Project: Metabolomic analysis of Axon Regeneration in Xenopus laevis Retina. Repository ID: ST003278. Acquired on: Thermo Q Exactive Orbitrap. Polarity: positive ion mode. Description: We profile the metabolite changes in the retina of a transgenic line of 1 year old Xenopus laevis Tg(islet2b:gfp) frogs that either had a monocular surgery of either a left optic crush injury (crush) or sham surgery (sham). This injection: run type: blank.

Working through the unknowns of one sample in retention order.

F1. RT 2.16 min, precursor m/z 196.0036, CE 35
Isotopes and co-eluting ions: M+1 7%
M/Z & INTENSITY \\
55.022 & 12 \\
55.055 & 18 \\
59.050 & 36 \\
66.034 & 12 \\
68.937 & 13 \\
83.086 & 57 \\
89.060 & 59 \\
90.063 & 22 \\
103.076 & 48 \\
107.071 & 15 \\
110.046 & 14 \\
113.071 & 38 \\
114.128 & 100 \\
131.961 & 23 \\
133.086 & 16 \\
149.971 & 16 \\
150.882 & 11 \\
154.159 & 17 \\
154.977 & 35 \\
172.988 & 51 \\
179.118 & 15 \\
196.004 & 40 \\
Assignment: Likely inorganic or metal-containing ion. A better scan would help confirm this.

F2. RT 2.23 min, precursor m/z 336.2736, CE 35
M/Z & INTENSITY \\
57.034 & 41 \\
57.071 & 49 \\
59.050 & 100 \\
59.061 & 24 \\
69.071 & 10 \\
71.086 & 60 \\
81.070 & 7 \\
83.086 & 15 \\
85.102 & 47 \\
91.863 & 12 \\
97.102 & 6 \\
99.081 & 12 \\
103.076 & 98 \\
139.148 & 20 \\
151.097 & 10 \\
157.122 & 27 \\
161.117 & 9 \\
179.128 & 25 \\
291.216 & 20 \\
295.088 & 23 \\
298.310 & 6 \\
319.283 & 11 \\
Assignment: Tentative composition C17H38NO5+. The spectrum may be mixed.
Annotated peaks: m/z 291.216 C15H31O5+ (C2H7N lost); m/z 179.128 C8H19O4+ (C9H19NO lost); m/z 161.117 C8H17O3+ (C9H21NO2 lost); m/z 157.122 C9H17O2+ (C8H21NO3 lost); m/z 151.097 C6H15O4+ (C11H23NO lost); m/z 139.148 C10H19+ (C7H19NO5 lost); m/z 103.076 C5H11O2+; m/z 99.081 C6H11O+; m/z 97.102 C7H13+; m/z 85.102 C6H13+; m/z 83.086 C6H11+; m/z 81.070 C6H9+; m/z 71.086 C5H11+; m/z 69.071 C5H9+; m/z 59.050 C3H7O+; m/z 57.071 C4H9+; m/z 57.034 C3H5O+

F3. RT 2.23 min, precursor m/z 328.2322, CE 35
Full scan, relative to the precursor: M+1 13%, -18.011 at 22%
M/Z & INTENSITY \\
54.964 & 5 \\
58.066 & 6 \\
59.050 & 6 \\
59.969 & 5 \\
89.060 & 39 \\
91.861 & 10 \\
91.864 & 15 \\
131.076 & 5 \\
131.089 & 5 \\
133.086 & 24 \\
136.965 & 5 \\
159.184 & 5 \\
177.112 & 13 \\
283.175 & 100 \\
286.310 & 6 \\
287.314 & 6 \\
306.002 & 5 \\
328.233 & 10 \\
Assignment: C14H34NO7+; most likely C14H30O7 as [M+NH4]+. No structure assigned. Likely class: Organooxygen compounds.
Candidates for C14H30O7 [M+NH4]+, with the chance of each: CCOCCOCCOCCOCCOCCOCCO 47%; none of these 53%
Annotated peaks: m/z 328.233 C14H34NO7+ precursor; m/z 283.175 C12H27O7+ (C2H7N lost); m/z 177.112 C8H17O4+ (C6H17NO3 lost); m/z 133.086 C6H13O3+ (C8H21NO4 lost); m/z 89.060 C4H9O2+; m/z 59.050 C3H7O+

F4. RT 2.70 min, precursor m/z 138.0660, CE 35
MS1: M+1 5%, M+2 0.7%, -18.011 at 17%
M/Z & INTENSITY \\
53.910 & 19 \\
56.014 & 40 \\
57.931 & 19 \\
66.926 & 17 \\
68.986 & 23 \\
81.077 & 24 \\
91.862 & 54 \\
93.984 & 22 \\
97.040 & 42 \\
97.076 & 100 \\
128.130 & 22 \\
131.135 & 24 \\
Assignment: Tentative composition C6H8N3O+. The call may need more than this one scan.

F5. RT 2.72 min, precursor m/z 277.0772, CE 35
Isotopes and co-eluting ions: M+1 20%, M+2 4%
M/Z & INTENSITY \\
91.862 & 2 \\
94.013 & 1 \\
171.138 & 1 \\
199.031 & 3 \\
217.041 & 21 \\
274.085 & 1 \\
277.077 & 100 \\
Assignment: Tentative composition C18H14OP+. Another ion of the same compound would help confirm this.

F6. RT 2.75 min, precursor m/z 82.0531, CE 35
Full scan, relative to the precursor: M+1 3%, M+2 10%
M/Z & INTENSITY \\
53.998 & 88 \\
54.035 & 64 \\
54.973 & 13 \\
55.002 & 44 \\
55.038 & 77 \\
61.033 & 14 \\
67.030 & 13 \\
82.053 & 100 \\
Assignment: Fragments with one fitting formula: 67.030 C3H3N2+, 54.035 C3H4N+. No confident formula. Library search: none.

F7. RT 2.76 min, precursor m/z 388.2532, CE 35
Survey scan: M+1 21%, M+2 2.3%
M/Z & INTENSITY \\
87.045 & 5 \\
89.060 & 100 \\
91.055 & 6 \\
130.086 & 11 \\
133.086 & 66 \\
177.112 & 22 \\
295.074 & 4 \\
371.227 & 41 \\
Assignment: [M+NH4]+ of C16H34O9, probably Octaethylene glycol, OCCOCCOCCOCCOCCOCCOCCOCCO. Likely class: Organooxygen compounds.
Candidates for C16H34O9 [M+NH4]+, with the chance of each: Octaethylene glycol, OCCOCCOCCOCCOCCOCCOCCOCCO 90%; none of these 10%
Annotated peaks: m/z 371.227 C16H35O9+ (NH3 lost); m/z 177.112 C8H17O4+; m/z 133.086 C6H13O3+; m/z 91.055 C7H7+; m/z 89.060 C4H9O2+; m/z 87.045 C4H7O2+

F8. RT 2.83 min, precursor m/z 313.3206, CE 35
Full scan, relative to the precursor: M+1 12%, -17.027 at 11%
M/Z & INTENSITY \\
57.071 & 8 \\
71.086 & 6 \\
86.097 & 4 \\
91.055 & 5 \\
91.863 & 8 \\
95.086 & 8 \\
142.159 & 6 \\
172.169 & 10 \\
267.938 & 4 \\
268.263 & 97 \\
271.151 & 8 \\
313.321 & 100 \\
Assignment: C19H41N2O+; most likely C19H40N2O as [M+H]+. No structure assigned.
Candidates for C19H40N2O [M+H]+, with the chance of each: N-[3-(dimethylamino)propyl]tetradecanamide, CCCCCCCCCCCCCC(=O)NCCCN(C)C 13%; none of these 87%
Annotated peaks: m/z 313.321 C19H41N2O+ precursor; m/z 268.263 C17H34NO+ (C2H7N lost); m/z 172.169 C10H22NO+ (C9H19N lost); m/z 142.159 C9H20N+ (C10H21NO lost); m/z 95.086 C7H11+; m/z 91.055 C7H7+; m/z 86.097 C5H12N+; m/z 71.086 C5H11+; m/z 57.071 C4H9+
